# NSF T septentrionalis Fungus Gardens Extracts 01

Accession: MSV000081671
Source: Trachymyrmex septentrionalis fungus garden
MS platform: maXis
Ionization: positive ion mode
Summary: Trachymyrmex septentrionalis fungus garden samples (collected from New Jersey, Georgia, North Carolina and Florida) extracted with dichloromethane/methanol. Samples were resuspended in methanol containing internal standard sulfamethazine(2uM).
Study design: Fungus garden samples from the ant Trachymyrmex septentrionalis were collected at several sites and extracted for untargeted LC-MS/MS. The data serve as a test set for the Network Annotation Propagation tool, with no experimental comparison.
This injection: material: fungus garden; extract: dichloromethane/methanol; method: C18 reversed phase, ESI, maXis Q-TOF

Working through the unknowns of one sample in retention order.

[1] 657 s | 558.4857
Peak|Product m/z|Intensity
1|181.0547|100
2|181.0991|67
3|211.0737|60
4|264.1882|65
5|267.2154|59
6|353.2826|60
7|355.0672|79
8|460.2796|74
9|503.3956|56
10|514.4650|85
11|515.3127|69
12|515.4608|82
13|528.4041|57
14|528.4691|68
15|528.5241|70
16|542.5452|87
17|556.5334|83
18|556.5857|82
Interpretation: The ion is C34H65NNaO3+. Another ion of the same compound would help confirm this.

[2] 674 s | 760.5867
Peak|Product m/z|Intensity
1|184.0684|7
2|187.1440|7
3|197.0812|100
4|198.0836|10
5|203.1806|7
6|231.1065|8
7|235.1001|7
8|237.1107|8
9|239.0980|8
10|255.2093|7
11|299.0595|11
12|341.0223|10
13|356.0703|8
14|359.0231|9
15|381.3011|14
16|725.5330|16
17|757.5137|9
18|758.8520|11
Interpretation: Tentative composition C42H83NO8P+. A better scan would help confirm this.
Peaks: 197.0812 C10H13O4+; 255.2093 C19H27+; 381.3011 C23H41O4+

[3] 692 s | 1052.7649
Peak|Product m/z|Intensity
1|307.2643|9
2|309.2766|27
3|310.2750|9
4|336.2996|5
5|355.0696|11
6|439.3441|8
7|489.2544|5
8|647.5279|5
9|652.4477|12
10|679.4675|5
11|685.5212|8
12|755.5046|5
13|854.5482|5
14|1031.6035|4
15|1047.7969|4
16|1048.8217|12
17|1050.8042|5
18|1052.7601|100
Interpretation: Tentative composition C61H108NNaO9P+.
Peaks: 307.2643 C20H35O2+; 309.2766 C18H38NaO2+; 310.2750 C19H36NO2+; 355.0696 C17H17NaO5P+; 1052.7601 C61H108NNaO9P+ precursor

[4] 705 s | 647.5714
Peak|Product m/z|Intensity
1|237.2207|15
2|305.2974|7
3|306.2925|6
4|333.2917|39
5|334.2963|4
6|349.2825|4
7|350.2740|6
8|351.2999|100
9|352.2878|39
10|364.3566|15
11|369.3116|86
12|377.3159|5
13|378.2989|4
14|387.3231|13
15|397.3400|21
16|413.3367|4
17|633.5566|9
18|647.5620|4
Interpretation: Tentative composition C40H75N2O4+. Another ion of the same compound would help confirm this.
Peaks: 237.2207 C16H29O+; 351.2999 C21H39N2O2+; 352.2878 C24H36N2+•; 364.3566 C24H46NO+; 369.3116 C21H41N2O3+; 377.3159 C23H41N2O2+; 387.3231 C21H43N2O4+; 633.5566 C39H73N2O4+

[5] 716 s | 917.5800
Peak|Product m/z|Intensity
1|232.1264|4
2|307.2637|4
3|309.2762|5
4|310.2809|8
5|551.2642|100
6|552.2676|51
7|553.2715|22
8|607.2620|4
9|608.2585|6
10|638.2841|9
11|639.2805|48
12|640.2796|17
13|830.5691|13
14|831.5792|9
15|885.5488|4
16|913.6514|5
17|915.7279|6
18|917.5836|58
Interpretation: Tentative composition C45H87N2NaO13P+. Another ion of the same compound would help confirm this.

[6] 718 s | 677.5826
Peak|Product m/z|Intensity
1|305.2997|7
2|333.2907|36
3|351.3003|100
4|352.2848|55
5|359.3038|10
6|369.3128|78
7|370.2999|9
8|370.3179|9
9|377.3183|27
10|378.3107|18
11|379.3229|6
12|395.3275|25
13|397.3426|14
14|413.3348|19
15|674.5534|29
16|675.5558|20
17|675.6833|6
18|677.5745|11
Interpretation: [M+H]+ of C41H76N2O5; a weak lead is CCCCCC=CCC=CCCCCCCCCCC(=O)OC(CCCCCCCC)CCCCCCC(=O)NC(CCCN)C(=O)O or something close to it.
Possible structures for C41H76N2O5 [M+H]+ (probability): 0.13 CCCCCC=CCC=CCCCCCCCCCC(=O)OC(CCCCCCCC)CCCCCCC(=O)NC(CCCN)C(=O)O; 0.03 CCCCCC=CCC=CCCCCCCCCCC(=O)OC(CCCCCCC)CCCCCCCC(=O)NC(CCCN)C(=O)O (in silico); 0.84 other
Peaks: 333.2907 C21H37N2O+; 351.3003 C21H39N2O2+; 352.2848 C21H38NO3+; 359.3038 C23H39N2O+; 378.3107 C24H42O3+•; 395.3275 C23H43N2O3+; 397.3426 C23H45N2O3+; 677.5745 C41H77N2O5+ precursor

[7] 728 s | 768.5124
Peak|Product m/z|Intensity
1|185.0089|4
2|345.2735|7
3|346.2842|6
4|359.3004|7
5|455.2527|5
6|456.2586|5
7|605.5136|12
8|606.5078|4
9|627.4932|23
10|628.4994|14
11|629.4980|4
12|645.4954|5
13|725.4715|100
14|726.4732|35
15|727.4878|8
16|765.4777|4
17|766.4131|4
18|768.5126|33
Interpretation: Tentative composition C40H76NNaO9P+. Another ion of the same compound would help confirm this.
Peaks: 455.2527 C22H41NaO6P+; 627.4932 C38H68NaO5+; 725.4715 C38H71NaO9P+; 768.5126 C40H76NNaO9P+ precursor

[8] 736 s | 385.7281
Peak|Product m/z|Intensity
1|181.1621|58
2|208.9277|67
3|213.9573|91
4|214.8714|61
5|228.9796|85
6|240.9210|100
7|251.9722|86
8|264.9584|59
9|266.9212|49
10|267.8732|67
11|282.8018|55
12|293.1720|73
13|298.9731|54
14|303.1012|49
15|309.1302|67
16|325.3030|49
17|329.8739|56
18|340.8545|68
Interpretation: Likely inorganic or metal-containing ion.
